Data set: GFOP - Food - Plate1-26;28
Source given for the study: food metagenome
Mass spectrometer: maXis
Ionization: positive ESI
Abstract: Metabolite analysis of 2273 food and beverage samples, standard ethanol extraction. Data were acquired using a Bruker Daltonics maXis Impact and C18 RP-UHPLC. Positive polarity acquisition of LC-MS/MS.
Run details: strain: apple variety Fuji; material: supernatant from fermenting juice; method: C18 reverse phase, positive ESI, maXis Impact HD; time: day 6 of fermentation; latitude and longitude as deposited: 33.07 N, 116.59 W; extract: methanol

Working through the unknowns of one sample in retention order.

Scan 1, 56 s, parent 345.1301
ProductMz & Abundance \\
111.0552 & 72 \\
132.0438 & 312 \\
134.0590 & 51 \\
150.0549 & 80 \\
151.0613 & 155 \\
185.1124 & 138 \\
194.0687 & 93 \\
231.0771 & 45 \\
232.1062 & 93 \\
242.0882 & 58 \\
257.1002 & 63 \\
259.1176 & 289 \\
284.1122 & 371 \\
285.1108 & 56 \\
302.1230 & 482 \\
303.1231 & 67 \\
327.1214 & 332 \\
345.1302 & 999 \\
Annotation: Precursor loses HNCO to 302.1230. Low-mass fragments fit 111.0552 C5H7N2O+. Formula: undetermined. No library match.

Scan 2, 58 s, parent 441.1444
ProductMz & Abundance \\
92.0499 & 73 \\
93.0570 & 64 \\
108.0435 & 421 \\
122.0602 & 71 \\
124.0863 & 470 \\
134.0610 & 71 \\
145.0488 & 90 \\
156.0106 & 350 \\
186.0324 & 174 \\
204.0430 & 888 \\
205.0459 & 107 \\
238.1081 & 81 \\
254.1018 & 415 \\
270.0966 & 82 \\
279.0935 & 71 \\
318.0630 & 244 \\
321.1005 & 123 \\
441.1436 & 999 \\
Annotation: Likely Cc1cc(C)nc(NS(=O)(=O)c2ccc(NC3OC(CO)C(O)C(O)C3O)cc2)n1 (C18H24N4O7S, [M+H]+). Class: Benzene and substituted derivatives.
Peak formulas, by exact mass: m/z 92.0499 C6H6N+ | m/z 108.0435 C6H6NO+ | m/z 122.0602 C7H8NO+ | m/z 124.0863 C6H10N3+ | m/z 145.0488 C6H9O4+ | m/z 156.0106 C6H6NO2S+ | m/z 254.1018 C12H16NO5+ | m/z 270.0966 C12H16NO6+ | m/z 318.0630 C12H16NO7S+ | m/z 321.1005 C14H17N4O3S+ | m/z 441.1436 precursor
Possible structures for C18H24N4O7S [M+H]+ (probability): 0.76 Cc1cc(C)nc(NS(=O)(=O)c2ccc(NC3OC(CO)C(O)C(O)C3O)cc2)n1 | 0.24 not listed

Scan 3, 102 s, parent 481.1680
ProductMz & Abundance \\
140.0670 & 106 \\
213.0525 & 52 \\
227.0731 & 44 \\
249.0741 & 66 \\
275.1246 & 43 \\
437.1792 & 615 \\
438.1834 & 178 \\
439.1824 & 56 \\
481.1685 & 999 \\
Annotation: Best ion formula, uncertain: C21H30NaO11+. This ion alone may not settle the call.

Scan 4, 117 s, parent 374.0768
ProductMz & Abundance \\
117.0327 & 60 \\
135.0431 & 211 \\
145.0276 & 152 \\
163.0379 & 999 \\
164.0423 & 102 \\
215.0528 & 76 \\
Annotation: Formula candidates: C15H15F3N3O3S+ (91% of fragment height). Top candidate: [M+H]+ of C15H14F3N3O3S. Assuming C15H15F3N3O3S+: peaks explained: 145.0276 C9H5O2+, 135.0431 C8H7O2+, 117.0327 C8H5O+. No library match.

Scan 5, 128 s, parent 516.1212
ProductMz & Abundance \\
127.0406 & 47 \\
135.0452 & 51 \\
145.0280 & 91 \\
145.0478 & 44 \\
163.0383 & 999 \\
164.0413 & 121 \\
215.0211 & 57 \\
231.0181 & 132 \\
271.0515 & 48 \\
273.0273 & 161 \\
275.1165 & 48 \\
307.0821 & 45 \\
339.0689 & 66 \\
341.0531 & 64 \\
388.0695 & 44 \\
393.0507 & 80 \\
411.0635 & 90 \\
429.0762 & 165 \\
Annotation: Formula candidates: C27H22N3O6S+ (100% of fragment height). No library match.

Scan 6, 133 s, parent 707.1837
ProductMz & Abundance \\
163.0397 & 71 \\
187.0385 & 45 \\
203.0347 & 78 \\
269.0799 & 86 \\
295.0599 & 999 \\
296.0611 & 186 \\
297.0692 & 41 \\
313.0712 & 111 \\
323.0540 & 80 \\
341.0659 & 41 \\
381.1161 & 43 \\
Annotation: Ion C32H35O18+, likely [M+H]+ of C32H34O18; structure open. Class: Aryltetralin lignans.
Peak formulas, by exact mass: m/z 187.0385 C11H7O3+ | m/z 269.0799 C16H13O4+ | m/z 295.0599 C17H11O5+ | m/z 323.0540 C18H11O6+ | m/z 381.1161 C18H21O9+
Possible structures for C32H34O18 [M+H]+ (probability): 0.50 O=C(OC1CC(O)(C(=O)O)CC(O)C1O)C1=Cc2cc(O)c(O)cc2C(c2ccc(O)c(O)c2)C1C(=O)OC1CC(O)(C(=O)O)CC(O)C1O | 0.04 O=C(C=Cc1cc(O)c2c(c1)C(c1ccc(O)c(O)c1)C(C(=O)OC1CC(O)(C(=O)O)CC(O)C1O)O2)OC1CC(O)(C(=O)O)CC(O)C1O | 0.04 O=C(C=Cc1ccc(O)c2c1C(C(=O)OC1CC(O)(C(=O)O)CC(O)C1O)C(c1ccc(O)c(O)c1)O2)OC1CC(O)(C(=O)O)CC(O)C1O | 0.03 O=C(C=Cc1cc(O)c2c(c1)C(C(=O)OC1CC(O)(C(=O)O)CC(O)C1O)C(c1ccc(O)c(O)c1)O2)OC1CC(O)(C(=O)O)CC(O)C1O | 0.39 not listed

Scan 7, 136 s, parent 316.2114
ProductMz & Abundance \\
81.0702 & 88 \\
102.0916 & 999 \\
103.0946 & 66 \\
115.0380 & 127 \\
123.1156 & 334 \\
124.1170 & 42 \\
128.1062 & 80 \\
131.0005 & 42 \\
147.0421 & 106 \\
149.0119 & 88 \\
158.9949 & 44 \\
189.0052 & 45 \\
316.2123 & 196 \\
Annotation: Ion C16H30NO5+, likely [M+H]+ of C16H29NO5; structure open. Class: Fatty Acyls.
Peak formulas, by exact mass: m/z 81.0702 C6H9+ | m/z 102.0916 C5H12NO+ | m/z 115.0380 C5H7O3+ | m/z 123.1156 C9H15+ | m/z 128.1062 C7H14NO+ | m/z 316.2123 precursor
Possible structures for C16H29NO5 [M+H]+ (probability): 0.11 COC(=O)CCC(=O)OCCN1C(C)(C)CC(O)CC1(C)C | 0.03 CC1(C)CC(OC(=O)CCCC(=O)O)CC(C)(C)N1CCO (in silico) | 0.03 COC(=O)CCC(=O)OC1CC(C)(C)N(CCO)C(C)(C)C1 (in silico) | 0.83 not listed

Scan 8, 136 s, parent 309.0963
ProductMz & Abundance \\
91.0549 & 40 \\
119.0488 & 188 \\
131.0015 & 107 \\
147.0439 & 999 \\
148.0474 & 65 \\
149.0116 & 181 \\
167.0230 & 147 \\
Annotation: Best ion formula, uncertain: C15H17O7+. Class: Cinnamic acids and derivatives.
Peak formulas, by exact mass: m/z 119.0488 C8H7O+ | m/z 147.0439 C9H7O2+

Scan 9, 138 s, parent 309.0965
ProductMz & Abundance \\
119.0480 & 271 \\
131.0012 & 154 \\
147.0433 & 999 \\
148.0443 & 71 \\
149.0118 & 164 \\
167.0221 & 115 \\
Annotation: Best ion formula, uncertain: C15H17O7+. Class: Cinnamic acids and derivatives.
Peak formulas, by exact mass: m/z 119.0480 C8H7O+ | m/z 147.0433 C9H7O2+

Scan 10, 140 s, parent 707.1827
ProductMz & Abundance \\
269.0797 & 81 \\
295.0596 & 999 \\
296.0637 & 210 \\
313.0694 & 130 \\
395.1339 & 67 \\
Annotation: Tentatively O=C(OC1CC(O)(C(=O)O)CC(O)C1O)C1=Cc2cc(O)c(O)cc2C(c2ccc(O)c(O)c2)C1C(=O)OC1CC(O)(C(=O)O)CC(O)C1O (C32H34O18, [M+H]+). Class: Aryltetralin lignans.
Peak formulas, by exact mass: m/z 269.0797 C16H13O4+ | m/z 295.0596 C17H11O5+ | m/z 313.0694 C17H13O6+ | m/z 395.1339 C19H23O9+
Possible structures for C32H34O18 [M+H]+ (probability): 0.51 O=C(OC1CC(O)(C(=O)O)CC(O)C1O)C1=Cc2cc(O)c(O)cc2C(c2ccc(O)c(O)c2)C1C(=O)OC1CC(O)(C(=O)O)CC(O)C1O | 0.04 O=C(C=Cc1cc(O)c2c(c1)C(c1ccc(O)c(O)c1)C(C(=O)OC1CC(O)(C(=O)O)CC(O)C1O)O2)OC1CC(O)(C(=O)O)CC(O)C1O | 0.04 O=C(C=Cc1ccc(O)c2c1C(C(=O)OC1CC(O)(C(=O)O)CC(O)C1O)C(c1ccc(O)c(O)c1)O2)OC1CC(O)(C(=O)O)CC(O)C1O | 0.03 O=C(C=Cc1cc(O)c2c(c1)C(C(=O)OC1CC(O)(C(=O)O)CC(O)C1O)C(c1ccc(O)c(O)c1)O2)OC1CC(O)(C(=O)O)CC(O)C1O | 0.38 not listed

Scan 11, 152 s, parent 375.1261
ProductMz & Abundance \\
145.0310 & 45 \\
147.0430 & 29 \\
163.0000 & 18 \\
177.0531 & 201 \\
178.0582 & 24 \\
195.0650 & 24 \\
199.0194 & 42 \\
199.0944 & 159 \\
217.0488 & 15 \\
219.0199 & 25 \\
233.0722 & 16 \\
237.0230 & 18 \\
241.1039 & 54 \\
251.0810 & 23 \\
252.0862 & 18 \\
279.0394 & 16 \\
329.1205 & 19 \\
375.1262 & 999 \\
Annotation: Ion C14H24NaO10+, likely [M+Na]+ of C14H24O10; structure open.

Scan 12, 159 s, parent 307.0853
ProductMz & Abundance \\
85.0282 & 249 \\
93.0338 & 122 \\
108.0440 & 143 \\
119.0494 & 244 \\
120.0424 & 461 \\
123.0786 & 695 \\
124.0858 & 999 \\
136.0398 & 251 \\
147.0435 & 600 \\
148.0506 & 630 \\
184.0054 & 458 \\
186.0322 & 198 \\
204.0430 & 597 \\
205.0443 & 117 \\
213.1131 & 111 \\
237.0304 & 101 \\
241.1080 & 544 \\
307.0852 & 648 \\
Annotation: Likely Cc1cc(C)nc(NS(=O)(=O)c2ccc(NC=O)cc2)n1 (C13H14N4O3S, [M+H]+). Class: Benzene and substituted derivatives.
Peak formulas, by exact mass: m/z 85.0282 C4H5O2+ | m/z 93.0338 C6H5O+ | m/z 108.0440 C6H6NO+ | m/z 119.0494 C8H7O+ | m/z 120.0424 C5H4N4+• | m/z 123.0786 C6H9N3+• | m/z 124.0858 C6H10N3+ | m/z 147.0435 C9H7O2+ | m/z 148.0506 C7H6N3O+ | m/z 184.0054 C7H6NO3S+ | m/z 186.0322 C6H8N3O2S+ | m/z 204.0430 C6H10N3O3S+ | m/z 213.1131 C12H13N4+ (CH2O3S lost) | m/z 241.1080 C13H13N4O+ (H2O2S lost) | m/z 307.0852 precursor
Possible structures for C13H14N4O3S [M+H]+ (probability): 0.70 Cc1cc(C)nc(NS(=O)(=O)c2ccc(NC=O)cc2)n1 | 0.30 not listed

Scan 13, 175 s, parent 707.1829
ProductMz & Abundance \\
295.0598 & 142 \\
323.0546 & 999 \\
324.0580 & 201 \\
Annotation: Best ion formula, uncertain: C32H35O18+.
Peak formulas, by exact mass: m/z 295.0598 C17H11O5+ | m/z 323.0546 C18H11O6+

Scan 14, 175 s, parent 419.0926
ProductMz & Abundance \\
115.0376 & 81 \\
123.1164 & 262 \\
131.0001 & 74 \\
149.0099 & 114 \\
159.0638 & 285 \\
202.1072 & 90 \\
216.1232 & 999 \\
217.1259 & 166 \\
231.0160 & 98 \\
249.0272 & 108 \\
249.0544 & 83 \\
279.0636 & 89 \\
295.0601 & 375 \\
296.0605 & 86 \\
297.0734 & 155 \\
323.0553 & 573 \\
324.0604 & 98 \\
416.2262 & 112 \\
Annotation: Low-mass fragments fit 123.1164 C9H15+. Formula: undetermined. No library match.

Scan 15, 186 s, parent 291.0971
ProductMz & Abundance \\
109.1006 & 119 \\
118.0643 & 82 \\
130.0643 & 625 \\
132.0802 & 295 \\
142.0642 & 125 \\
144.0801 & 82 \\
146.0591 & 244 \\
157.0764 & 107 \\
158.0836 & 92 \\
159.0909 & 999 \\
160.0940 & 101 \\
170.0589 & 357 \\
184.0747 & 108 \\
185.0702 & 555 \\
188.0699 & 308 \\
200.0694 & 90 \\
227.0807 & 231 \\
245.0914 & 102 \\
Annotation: Tentatively Malonyltryptophan, O=C(O)CC(=O)NC(Cc1c[nH]c2ccccc12)C(=O)O (C14H14N2O5, [M+H]+). Class: Carboxylic acids and derivatives.
Peak formulas, by exact mass: m/z 118.0643 C8H8N+ | m/z 130.0643 C9H8N+ | m/z 132.0802 C9H10N+ | m/z 142.0642 C10H8N+ | m/z 144.0801 C10H10N+ | m/z 146.0591 C9H8NO+ | m/z 159.0909 C10H11N2+ | m/z 170.0589 C11H8NO+ | m/z 184.0747 C12H10NO+ | m/z 185.0702 C11H9N2O+ | m/z 188.0699 C11H10NO2+ | m/z 200.0694 C12H10NO2+ (C2H5NO3 lost) | m/z 227.0807 C13H11N2O2+ (CH2O2 + H2O lost) | m/z 245.0914 C13H13N2O3+ (CH2O2 lost)
Possible structures for C14H14N2O5 [M+H]+ (probability): 0.66 Malonyltryptophan, O=C(O)CC(=O)NC(Cc1c[nH]c2ccccc12)C(=O)O | 0.34 not listed

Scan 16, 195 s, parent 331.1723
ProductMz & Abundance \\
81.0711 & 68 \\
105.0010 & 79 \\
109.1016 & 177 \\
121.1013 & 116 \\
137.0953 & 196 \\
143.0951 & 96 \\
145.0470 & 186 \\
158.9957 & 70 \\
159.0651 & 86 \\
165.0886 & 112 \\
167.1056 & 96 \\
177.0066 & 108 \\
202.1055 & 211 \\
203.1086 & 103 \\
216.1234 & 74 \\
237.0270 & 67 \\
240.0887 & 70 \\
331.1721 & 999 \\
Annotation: Ion formula C14H28NaO7+; adduct and structure open. This ion alone may not settle the call.

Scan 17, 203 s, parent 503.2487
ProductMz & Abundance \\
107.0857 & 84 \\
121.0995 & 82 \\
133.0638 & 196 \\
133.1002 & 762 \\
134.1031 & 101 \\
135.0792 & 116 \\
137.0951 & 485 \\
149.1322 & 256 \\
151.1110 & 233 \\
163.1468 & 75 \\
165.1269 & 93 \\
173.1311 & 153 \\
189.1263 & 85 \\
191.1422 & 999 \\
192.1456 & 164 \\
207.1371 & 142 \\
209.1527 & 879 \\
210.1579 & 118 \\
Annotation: Tentatively CC1=C(C=CC(C)OC2OC(COC3OCC(O)C(O)C3O)C(O)C(O)C2O)C(C)(C)CC(=O)C1 or a related isomer (C24H38O11, [M+H]+). Class: Fatty Acyls.
Peak formulas, by exact mass: m/z 107.0857 C8H11+ | m/z 133.0638 C9H9O+ | m/z 133.1002 C10H13+ | m/z 135.0792 C9H11O+ | m/z 137.0951 C9H13O+ | m/z 149.1322 C11H17+ | m/z 151.1110 C10H15O+ | m/z 163.1468 C12H19+ | m/z 165.1269 C11H17O+ | m/z 173.1311 C13H17+ | m/z 189.1263 C13H17O+ | m/z 191.1422 C13H19O+ | m/z 207.1371 C13H19O2+ | m/z 209.1527 C13H21O2+
Possible structures for C24H38O11 [M+H]+ (probability): 0.25 CC1=C(C=CC(C)OC2OC(COC3OCC(O)C(O)C3O)C(O)C(O)C2O)C(C)(C)CC(=O)C1 | 0.07 CC1=CC(=O)CC(C)(C)C1C=CC(C)OC1OC(COC2OC(CO)C(O)C2O)C(O)C(O)C1O | 0.05 CC1=C(C=CC(C)OC2OC(CO)C(O)C(O)C2OC2OCC(O)(CO)C2O)C(C)(C)CC(=O)C1 | 0.03 3-Oxo-alpha-ionol 9-[apiosyl-(1->6)-glucoside], CC1=CC(=O)CC(C)(C)C1C=CC(C)OC1OC(COC2OCC(O)(CO)C2O)C(O)C(O)C1O | 0.60 not listed

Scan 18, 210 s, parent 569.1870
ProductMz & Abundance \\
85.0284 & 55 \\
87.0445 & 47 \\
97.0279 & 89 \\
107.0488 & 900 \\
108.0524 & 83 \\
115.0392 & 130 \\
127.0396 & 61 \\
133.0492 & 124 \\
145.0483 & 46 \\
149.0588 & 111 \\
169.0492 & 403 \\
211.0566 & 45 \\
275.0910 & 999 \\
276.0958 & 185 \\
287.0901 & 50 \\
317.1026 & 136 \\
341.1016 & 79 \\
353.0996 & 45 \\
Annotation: Ion C26H33O14+, likely [M+H]+ of C26H32O14; structure open. Class: Flavonoids.
Peak formulas, by exact mass: m/z 85.0284 C4H5O2+ | m/z 87.0445 C4H7O2+ | m/z 97.0279 C5H5O2+ | m/z 107.0488 C7H7O+ | m/z 115.0392 C5H7O3+ | m/z 133.0492 C5H9O4+ | m/z 145.0483 C6H9O4+ | m/z 149.0588 C9H9O2+ | m/z 169.0492 C8H9O4+ | m/z 275.0910 C15H15O5+ | m/z 287.0901 C16H15O5+ | m/z 341.1016 C19H17O6+
Possible structures for C26H32O14 [M+H]+ (probability): 0.30 O=C(CCc1ccc(O)cc1)c1c(O)cc(O)cc1OC1OC(COC2OCC(O)C(O)C2O)C(O)C(O)C1O | 0.04 Phloretin xylosyl-galactoside, O=C(CCc1ccc(O)cc1)c1c(O)cc(O)cc1OC1OC(CO)C(O)C(O)C1OC1OC(CO)C(O)C1O | 0.66 not listed

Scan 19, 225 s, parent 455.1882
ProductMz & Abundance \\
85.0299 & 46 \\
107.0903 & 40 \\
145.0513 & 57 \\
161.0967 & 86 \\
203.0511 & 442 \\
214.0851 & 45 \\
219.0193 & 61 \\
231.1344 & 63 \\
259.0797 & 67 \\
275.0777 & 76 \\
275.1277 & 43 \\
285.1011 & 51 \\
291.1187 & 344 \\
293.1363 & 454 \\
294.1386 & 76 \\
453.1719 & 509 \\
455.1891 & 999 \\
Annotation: Ion C20H32NaO10+, likely [M+Na]+ of C20H32O10; structure open.
Peak formulas, by exact mass: m/z 203.0511 C6H12NaO6+ | m/z 231.1344 C13H20NaO2+ | m/z 259.0797 C11H15O7+ | m/z 291.1187 C14H20NaO5+ | m/z 293.1363 C16H21O5+ | m/z 455.1891 precursor

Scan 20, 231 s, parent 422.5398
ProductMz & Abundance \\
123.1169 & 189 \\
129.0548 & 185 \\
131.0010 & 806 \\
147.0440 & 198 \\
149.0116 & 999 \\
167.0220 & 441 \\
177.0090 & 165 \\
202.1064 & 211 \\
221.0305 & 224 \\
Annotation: Low-mass fragments fit 129.0548 C6H9O3+, 123.1169 C9H15+. Formula: undetermined. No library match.

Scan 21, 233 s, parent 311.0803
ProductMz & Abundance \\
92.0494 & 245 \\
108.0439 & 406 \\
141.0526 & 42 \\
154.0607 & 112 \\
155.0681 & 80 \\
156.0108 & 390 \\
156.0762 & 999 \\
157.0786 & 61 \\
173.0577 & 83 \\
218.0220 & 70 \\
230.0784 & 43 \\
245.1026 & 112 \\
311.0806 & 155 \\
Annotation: Likely Sulfadimethoxine, COc1cc(NS(=O)(=O)c2ccc(N)cc2)nc(OC)n1 (C12H14N4O4S, [M+H]+). Class: Benzene and substituted derivatives.
Peak formulas, by exact mass: m/z 92.0494 C6H6N+ | m/z 108.0439 C6H6NO+ | m/z 154.0607 C6H8N3O2+ | m/z 156.0108 C6H6NO2S+ | m/z 156.0762 C6H10N3O2+ | m/z 218.0220 C6H8N3O4S+ (C6H7N lost) | m/z 245.1026 C12H13N4O2+ (H2O2S lost) | m/z 311.0806 precursor
Possible structures for C12H14N4O4S [M+H]+ (probability): 0.79 Sulfadimethoxine, COc1cc(NS(=O)(=O)c2ccc(N)cc2)nc(OC)n1 | 0.09 sulphamoprine, COc1cc(OC)nc(NS(=O)(=O)c2ccc(N)cc2)n1 | 0.05 Sulfadoxine, COc1ncnc(NS(=O)(=O)c2ccc(N)cc2)c1OC | 0.07 not listed

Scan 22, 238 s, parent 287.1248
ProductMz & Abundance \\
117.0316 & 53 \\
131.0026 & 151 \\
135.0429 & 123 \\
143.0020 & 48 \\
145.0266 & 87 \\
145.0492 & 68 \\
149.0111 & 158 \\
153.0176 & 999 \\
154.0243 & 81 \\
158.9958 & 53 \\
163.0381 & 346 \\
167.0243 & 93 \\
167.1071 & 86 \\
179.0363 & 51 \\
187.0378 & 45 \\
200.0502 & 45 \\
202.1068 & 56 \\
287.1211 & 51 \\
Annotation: Reads as calcium adduct ion (CaC9H24N2O4Na+).

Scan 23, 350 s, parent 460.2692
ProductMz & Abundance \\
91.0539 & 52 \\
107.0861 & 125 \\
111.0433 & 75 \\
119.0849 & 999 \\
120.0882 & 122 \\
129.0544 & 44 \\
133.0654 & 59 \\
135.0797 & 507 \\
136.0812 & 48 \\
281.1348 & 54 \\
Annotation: Low-mass fragments fit 119.0849 C9H11+, 91.0539 C7H7+. Formula: undetermined. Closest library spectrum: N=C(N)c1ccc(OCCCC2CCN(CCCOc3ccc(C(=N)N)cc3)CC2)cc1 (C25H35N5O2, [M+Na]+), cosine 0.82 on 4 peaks; too weak to name it.

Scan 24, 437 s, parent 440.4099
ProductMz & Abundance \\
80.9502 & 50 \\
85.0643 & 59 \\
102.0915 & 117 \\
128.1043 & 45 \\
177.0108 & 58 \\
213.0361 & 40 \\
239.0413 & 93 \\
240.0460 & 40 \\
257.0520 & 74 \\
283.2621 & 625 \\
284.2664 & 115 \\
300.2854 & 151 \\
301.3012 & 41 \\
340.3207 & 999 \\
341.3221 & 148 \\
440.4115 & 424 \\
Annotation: Ion C27H54NO3+, likely [M+H]+ of C27H53NO3; structure open. Class: Fatty Acyls. This scan alone may not settle the call.
Peak formulas, by exact mass: m/z 85.0643 C5H9O+ | m/z 102.0915 C5H12NO+ | m/z 283.2621 C18H35O2+ | m/z 340.3207 C21H42NO2+ | m/z 440.4115 precursor
Possible structures for C27H53NO3 [M+H]+ (probability): 0.17 CCCCCCCCCCCCCCCC(=O)OCCN1C(C)(C)CC(O)CC1(C)C (in silico) | 0.83 not listed

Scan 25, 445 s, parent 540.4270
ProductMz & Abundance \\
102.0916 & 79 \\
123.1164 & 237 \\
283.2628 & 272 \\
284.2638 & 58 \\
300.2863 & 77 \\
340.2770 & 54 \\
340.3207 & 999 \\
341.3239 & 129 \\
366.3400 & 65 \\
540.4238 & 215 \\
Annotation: Ion C31H58NO6+, likely [M+H]+ of C31H57NO6; structure open. Class: Fatty Acyls.
Peak formulas, by exact mass: m/z 102.0916 C5H12NO+ | m/z 123.1164 C9H15+ | m/z 283.2628 C18H35O2+ | m/z 340.3207 C21H42NO2+ | m/z 540.4238 precursor
Possible structures for C31H57NO6 [M+H]+ (probability): 0.23 CCCCCCCCCCCCCCCC(=O)OCCN1C(C)(C)CC(OC(=O)CCC(=O)O)CC1(C)C (in silico) | 0.77 not listed
